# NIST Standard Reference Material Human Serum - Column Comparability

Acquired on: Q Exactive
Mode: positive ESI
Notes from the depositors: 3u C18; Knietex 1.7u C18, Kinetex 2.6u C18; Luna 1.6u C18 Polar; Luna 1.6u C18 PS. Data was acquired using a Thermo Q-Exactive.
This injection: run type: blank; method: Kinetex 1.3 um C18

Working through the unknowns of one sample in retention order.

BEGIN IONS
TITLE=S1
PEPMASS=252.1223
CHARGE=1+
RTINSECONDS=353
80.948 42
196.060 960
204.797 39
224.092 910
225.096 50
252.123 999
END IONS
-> C13H18NO4+; most likely C13H17NO4 as [M+H]+. No structure assigned. A better scan would help confirm this.
Peaks:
- 196.060 = C9H10NO4+ loss of C4H8
- 224.092 = C11H14NO4+ loss of C2H4
- 252.123 = precursor
Structure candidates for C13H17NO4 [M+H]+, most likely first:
- CCOC(=O)c1cc(C(=O)OCC)c(C)nc1C, p=0.35
- other, p=0.65

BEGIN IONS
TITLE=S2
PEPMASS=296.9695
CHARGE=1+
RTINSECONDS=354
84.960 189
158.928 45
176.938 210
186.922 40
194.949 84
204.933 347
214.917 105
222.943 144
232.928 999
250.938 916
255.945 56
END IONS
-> Reads as inorganic or metal-containing ion.

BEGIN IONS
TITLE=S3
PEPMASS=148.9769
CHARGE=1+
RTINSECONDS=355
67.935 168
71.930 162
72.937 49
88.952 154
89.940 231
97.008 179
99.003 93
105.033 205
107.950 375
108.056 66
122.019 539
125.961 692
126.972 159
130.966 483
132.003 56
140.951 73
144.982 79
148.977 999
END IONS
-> Reads as inorganic or metal-containing ion.
